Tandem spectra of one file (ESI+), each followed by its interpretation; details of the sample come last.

{"spectrum": "F1", "precursorMz": 519.2598, "data": [[124.0387, 6], [136.0607, 6, "C4H10NO4+"], [202.0993, 6], [251.0462, 104], [252.0519, 22], [307.1087, 101], [308.1122, 28], [309.1126, 12], [363.1719, 91], [364.1761, 46], [365.1805, 10], [419.2339, 8], [519.2607, 999, "C24H40N4NaO5S+ (precursor)"]]}
Interpretation: Ion formula probably C24H40N4NaO5S+. Another ion of the same compound would help confirm this. Observed at 421 s.

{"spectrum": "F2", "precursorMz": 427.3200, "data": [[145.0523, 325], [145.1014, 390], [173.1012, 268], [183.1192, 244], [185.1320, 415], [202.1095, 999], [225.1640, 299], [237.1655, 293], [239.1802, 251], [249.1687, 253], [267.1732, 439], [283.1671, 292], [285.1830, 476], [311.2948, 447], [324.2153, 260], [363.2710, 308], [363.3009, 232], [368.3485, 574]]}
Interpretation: Ion formula probably C28H43O3+. Observed at 426 s.

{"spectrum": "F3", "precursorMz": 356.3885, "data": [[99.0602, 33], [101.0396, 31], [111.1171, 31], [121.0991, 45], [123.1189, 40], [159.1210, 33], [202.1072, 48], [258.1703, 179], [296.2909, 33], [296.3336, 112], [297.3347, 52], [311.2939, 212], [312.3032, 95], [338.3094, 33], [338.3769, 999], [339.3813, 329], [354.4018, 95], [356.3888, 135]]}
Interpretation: Likely formula C23H49NO ([M+H]+, ion C23H50NO+). Observed at 429 s.

{"spectrum": "F4", "precursorMz": 481.2919, "data": [[355.2243, 537, "C21H32NaO3+"], [356.2274, 119], [357.2321, 13], [373.2325, 19], [396.2526, 6], [481.2915, 999, "C28H42NaO5+ (precursor)"]]}
Interpretation: Likely formula C28H42O5 ([M+Na]+, ion C28H42NaO5+). Class: Prenol lipids. Observed at 437 s.
Possible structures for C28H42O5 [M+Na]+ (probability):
0.30 Chaxine B, CC(C)C(C)C=CC(C)C1CCC2C(=CC(=O)OC3(C)CCC(O)CC3=O)C(=O)CCC21C
0.05 CC(C)C(C)C=CC(C)C1CCC2C(=CC(=O)OC3CCC(C)(O)C(=O)C3)C(=O)CCC21C
0.65 something else

{"spectrum": "F5", "precursorMz": 459.3097, "data": [[107.0869, 171, "C8H11+"], [121.1022, 144, "C9H13+"], [135.1179, 89, "C10H15+"], [145.1040, 121], [147.1182, 148, "C11H15+"], [149.1337, 999, "C11H17+"], [150.1364, 115], [163.1478, 140, "C12H19+"], [173.0959, 120, "C12H13O+"], [185.1353, 86], [191.1070, 430, "C12H15O2+"], [199.1490, 97, "C15H19+"], [219.2113, 320, "C16H27+"], [227.1411, 73], [231.1374, 128, "C15H19O2+"], [245.1530, 225, "C16H21O2+"], [315.2321, 752, "C21H31O2+"], [316.2327, 165]]}
Interpretation: Likely formula C28H42O5 ([M+H]+, ion C28H43O5+). Observed at 438 s.
Possible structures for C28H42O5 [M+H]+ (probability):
0.19 Chaxine B, CC(C)C(C)C=CC(C)C1CCC2C(=CC(=O)OC3(C)CCC(O)CC3=O)C(=O)CCC21C
0.81 something else

{"spectrum": "F6", "precursorMz": 481.2913, "data": [[149.0569, 7], [257.0813, 7], [325.2156, 38], [355.2237, 580, "C21H32NaO3+"], [356.2284, 131], [357.2309, 14], [373.2397, 24, "C23H33O4+"], [384.3137, 6], [481.2913, 999, "C28H42NaO5+ (precursor)"]]}
Interpretation: Likely formula C28H42O5 ([M+Na]+, ion C28H42NaO5+). Class: Prenol lipids. A better scan would help confirm this. Observed at 440 s.
Possible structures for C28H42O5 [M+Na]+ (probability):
0.29 Chaxine B, CC(C)C(C)C=CC(C)C1CCC2C(=CC(=O)OC3(C)CCC(O)CC3=O)C(=O)CCC21C
0.04 CC(C)C(C)C=CC(C)C1CCC2C(=CC(=O)OC3CCC(C)(O)C(=O)C3)C(=O)CCC21C
0.67 something else

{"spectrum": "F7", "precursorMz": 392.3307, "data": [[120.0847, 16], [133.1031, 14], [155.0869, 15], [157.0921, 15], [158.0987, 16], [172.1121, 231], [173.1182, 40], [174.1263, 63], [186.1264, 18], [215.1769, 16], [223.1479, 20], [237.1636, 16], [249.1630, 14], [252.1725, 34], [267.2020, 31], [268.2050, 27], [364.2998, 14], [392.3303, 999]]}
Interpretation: Tentative formulas, best first: C28H42N+, score 0.60. Assuming C28H42N+: fragments: 364.2998 C26H38N+, 249.1630 C19H21+, 237.1636 C18H21+, 223.1479 C17H19+, 172.1121 C12H14N+, 155.0869 C12H11+. Observed at 440 s.

{"spectrum": "F8", "precursorMz": 459.3100, "data": [[107.0879, 101], [121.1020, 96, "C9H13+"], [135.1179, 113, "C10H15+"], [147.1173, 110, "C11H15+"], [149.1338, 839, "C11H17+"], [150.1369, 130], [163.1501, 159], [173.0965, 101, "C12H13O+"], [185.1323, 95, "C14H17+"], [189.0893, 89], [191.1071, 383, "C12H15O2+"], [199.1485, 167, "C15H19+"], [219.2109, 344, "C16H27+"], [231.1382, 191, "C15H19O2+"], [245.1549, 250, "C16H21O2+"], [315.2325, 572, "C21H31O2+"], [316.2336, 144], [457.3512, 999]]}
Interpretation: Likely formula C28H42O5 ([M+H]+, ion C28H43O5+). A better scan would help confirm this. Observed at 440 s.
Possible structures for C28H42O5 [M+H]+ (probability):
0.15 Chaxine B, CC(C)C(C)C=CC(C)C1CCC2C(=CC(=O)OC3(C)CCC(O)CC3=O)C(=O)CCC21C
0.85 something else

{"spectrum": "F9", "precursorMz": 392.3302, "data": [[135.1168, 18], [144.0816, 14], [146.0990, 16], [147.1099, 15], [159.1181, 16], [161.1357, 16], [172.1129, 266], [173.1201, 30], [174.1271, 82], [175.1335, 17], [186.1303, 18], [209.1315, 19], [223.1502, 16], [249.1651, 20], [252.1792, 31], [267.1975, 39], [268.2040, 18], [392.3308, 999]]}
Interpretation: Fragments with one fitting formula: 172.1129 C12H14N+, 159.1181 C12H15+, 144.0816 C10H10N+, 135.1168 C10H15+. Observed at 441 s.

{"spectrum": "F10", "precursorMz": 568.4561, "data": [[102.0936, 102], [123.1172, 119, "C9H15+"], [124.1216, 20], [128.1098, 14], [282.2826, 12], [300.2884, 12], [311.2934, 397], [312.2927, 70, "C19H38NO2+"], [328.3215, 27], [368.3518, 999, "C23H46NO2+"], [369.3550, 269], [370.3623, 19], [394.3632, 63], [395.3693, 21], [565.6451, 48], [566.6448, 19], [568.4576, 151, "C33H62NO6+ (precursor)"]]}
Interpretation: Likely formula C33H61NO6 ([M+H]+, ion C33H62NO6+). A better scan would help confirm this. Observed at 444 s.
Possible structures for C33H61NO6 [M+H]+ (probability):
0.15 CCCCCCCCCCCCCCCCCC(=O)OCCN1C(C)(C)CC(OC(=O)CCC(=O)O)CC1(C)C (in silico)
0.85 something else

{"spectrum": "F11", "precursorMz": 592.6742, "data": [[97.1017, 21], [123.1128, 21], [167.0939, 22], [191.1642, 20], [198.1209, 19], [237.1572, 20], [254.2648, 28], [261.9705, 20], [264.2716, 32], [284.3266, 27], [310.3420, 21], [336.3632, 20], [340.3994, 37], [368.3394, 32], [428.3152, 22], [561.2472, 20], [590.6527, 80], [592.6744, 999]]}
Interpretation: The ion is C41H86N+. A better scan would help confirm this. Observed at 459 s.

{"spectrum": "F12", "precursorMz": 282.1597, "data": [[107.0509, 142], [119.0793, 30], [120.0582, 143, "C8H8O+•"], [121.0627, 117], [121.1041, 41], [123.0807, 40], [125.1037, 33], [135.0624, 31], [135.1141, 46], [163.1118, 35], [171.1131, 37], [180.0800, 40], [183.0674, 140, "C12H9NO+•"], [197.0860, 87], [198.1029, 42, "C12H12N3+"], [226.0982, 999, "C13H12N3O+"], [227.0999, 192], [282.1605, 789, "C17H20N3O+ (precursor)"]]}
Interpretation: Likely formula C17H19N3O ([M+H]+, ion C17H20N3O+). A better scan would help confirm this. Observed at 471 s.

{"spectrum": "F13", "precursorMz": 582.4731, "data": [[102.0917, 102, "C5H12NO+"], [107.9665, 42], [115.0411, 98], [123.1166, 107, "C9H15+"], [164.1562, 26], [185.0989, 29], [245.1912, 28], [311.2905, 457], [312.2976, 122], [328.3206, 49, "C20H42NO2+"], [368.3517, 999, "C23H46NO2+"], [369.3539, 206], [370.3610, 54], [394.3703, 47, "C25H48NO2+"], [578.6340, 31], [579.6343, 37], [580.6529, 65], [582.4769, 138, "C34H64NO6+ (precursor)"]]}
Interpretation: Ion formula probably C34H64NO6+. A better scan would help confirm this. Observed at 472 s.

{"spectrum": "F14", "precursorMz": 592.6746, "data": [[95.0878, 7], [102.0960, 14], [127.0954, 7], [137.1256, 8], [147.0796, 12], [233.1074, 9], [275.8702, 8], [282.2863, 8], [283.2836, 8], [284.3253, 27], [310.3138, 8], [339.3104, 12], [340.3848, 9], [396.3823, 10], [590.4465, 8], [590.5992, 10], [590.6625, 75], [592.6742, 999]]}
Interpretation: Ion formula probably C41H86N+. Observed at 477 s.

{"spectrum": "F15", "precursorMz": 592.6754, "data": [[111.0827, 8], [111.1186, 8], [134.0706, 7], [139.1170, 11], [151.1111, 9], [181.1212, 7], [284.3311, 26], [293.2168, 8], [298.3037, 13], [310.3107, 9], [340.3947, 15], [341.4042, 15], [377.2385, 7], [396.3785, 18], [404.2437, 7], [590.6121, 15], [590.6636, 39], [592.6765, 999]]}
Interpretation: Ion formula probably C41H86N+. Observed at 478 s.

{"spectrum": "F16", "precursorMz": 377.3194, "data": [[107.0885, 57], [121.1013, 58, "C9H13+"], [142.0795, 78], [149.1370, 77], [155.0883, 60], [157.1017, 999, "C12H13+"], [158.1062, 96], [159.1179, 614, "C12H15+"], [171.1169, 97, "C13H15+"], [183.1181, 58, "C14H15+"], [185.1337, 82, "C14H17+"], [197.1345, 99, "C15H17+"], [199.1475, 77, "C15H19+"], [223.1528, 42], [251.1780, 115], [252.1893, 46], [253.1950, 58, "C19H25+"], [377.3195, 560, "C28H41+ (precursor)"]]}
Interpretation: Ion formula probably C28H41+. Observed at 488 s.

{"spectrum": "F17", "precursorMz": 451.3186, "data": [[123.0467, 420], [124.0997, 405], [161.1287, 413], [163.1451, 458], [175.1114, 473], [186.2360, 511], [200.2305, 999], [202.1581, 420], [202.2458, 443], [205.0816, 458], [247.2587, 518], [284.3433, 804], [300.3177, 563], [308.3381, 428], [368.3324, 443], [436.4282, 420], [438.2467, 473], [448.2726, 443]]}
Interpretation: The ion is C28H44NaO3+. Another ion of the same compound would help confirm this. Some main peaks are unassigned, so the spectrum may be mixed. Observed at 489 s.

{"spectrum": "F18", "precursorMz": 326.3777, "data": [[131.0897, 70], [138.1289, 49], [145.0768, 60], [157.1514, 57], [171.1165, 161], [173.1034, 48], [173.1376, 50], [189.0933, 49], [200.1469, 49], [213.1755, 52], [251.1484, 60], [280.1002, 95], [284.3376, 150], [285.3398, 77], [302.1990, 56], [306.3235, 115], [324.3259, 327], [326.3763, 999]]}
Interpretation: No annotation. Observed at 497 s.

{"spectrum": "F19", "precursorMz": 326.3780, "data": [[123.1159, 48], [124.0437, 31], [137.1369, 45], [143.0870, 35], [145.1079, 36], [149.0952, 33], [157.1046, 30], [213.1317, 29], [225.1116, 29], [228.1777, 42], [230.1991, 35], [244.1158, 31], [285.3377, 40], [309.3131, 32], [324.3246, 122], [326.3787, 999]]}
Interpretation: Ion formula probably C22H48N+. Observed at 499 s.

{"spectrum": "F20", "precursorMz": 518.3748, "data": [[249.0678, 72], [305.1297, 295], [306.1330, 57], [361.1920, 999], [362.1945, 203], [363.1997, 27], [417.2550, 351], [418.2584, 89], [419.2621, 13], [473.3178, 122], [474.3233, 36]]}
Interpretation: Losses from the precursor: C2H7N to 473.3178. Tentative formulas, best first: C31H53NO3P+, score 0.09. Observed at 507 s.

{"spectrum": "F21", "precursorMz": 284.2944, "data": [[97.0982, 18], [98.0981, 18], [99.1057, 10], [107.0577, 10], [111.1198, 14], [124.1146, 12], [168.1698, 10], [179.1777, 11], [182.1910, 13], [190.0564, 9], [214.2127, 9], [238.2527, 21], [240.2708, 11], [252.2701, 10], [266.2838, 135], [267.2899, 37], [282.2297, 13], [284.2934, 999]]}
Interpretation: Losses from the precursor: H2O to 266.2838, C2H6O to 238.2527. Tentative formulas, best first: C18H38NO+, score 0.92. The first would be C18H37NO as [M+H]+. Assuming C18H38NO+: assigned ions: 266.2838 C18H36N+, 252.2701 C17H34N+, 240.2708 C16H34N+, 238.2527 C16H32N+, 182.1910 C12H24N+. Observed at 509 s.

{"spectrum": "F22", "precursorMz": 504.3592, "data": [[189.0364, 52], [235.0518, 370, "C12H12O3P+"], [236.0568, 43], [265.0632, 153], [291.1170, 641, "C16H20O3P+"], [292.1157, 178], [321.1245, 375], [322.1273, 56], [347.1762, 999, "C20H28O3P+"], [348.1796, 299], [349.1781, 47], [377.1888, 817], [378.1937, 87], [403.2433, 195, "C24H36O3P+"], [404.2370, 49, "C23H35NO3P+"], [433.2470, 180], [445.3276, 45], [459.2990, 97]]}
Interpretation: Tentatively bis(2,4-ditert-butylphenyl) ethyl phosphite, CCOP(Oc1ccc(C(C)(C)C)cc1C(C)(C)C)Oc1ccc(C(C)(C)C)cc1C(C)(C)C (C30H47O3P, [M+NH4]+). Observed at 512 s.
Possible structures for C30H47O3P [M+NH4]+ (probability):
0.62 bis(2,4-ditert-butylphenyl) ethyl phosphite, CCOP(Oc1ccc(C(C)(C)C)cc1C(C)(C)C)Oc1ccc(C(C)(C)C)cc1C(C)(C)C
0.38 something else

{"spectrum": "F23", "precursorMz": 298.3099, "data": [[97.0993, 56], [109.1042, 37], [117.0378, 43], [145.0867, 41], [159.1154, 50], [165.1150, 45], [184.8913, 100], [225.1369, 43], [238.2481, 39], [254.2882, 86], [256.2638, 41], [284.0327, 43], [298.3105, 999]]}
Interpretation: Likely formula C19H39NO ([M+H]+, ion C19H40NO+). Observed at 518 s.

{"spectrum": "F24", "precursorMz": 368.3511, "data": [[130.0859, 34, "C6H12NO2+"], [144.1028, 58, "C7H14NO2+"], [268.2958, 86], [280.2996, 270, "C19H38N+"], [281.3063, 58], [282.3171, 173, "C19H40N+"], [283.3224, 45], [296.3270, 253], [298.3098, 191, "C19H40NO+"], [299.3127, 58], [308.3302, 170, "C21H42N+"], [309.3335, 40], [312.3252, 337, "C20H42NO+"], [338.3437, 137, "C22H44NO+"], [339.3363, 40], [352.3899, 55], [366.4104, 117], [368.3521, 999, "C23H46NO2+ (precursor)"]]}
Interpretation: Ion formula probably C23H46NO2+. A better scan would help confirm this. Observed at 520 s.

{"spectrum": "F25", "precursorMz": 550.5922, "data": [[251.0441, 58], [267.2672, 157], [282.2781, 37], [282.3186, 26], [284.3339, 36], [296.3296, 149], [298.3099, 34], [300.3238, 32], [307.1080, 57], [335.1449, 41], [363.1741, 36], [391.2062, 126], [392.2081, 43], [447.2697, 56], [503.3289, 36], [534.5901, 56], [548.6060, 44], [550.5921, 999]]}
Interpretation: Ion formula probably C37H76NO+. A better scan would help confirm this. Observed at 522 s.

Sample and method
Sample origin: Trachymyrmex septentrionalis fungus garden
Instrument: maXis
This injection: material: fungus garden; method: C18 reversed phase, ESI positive, maXis Q-TOF; extract: dichloromethane:methanol 2:1
Title: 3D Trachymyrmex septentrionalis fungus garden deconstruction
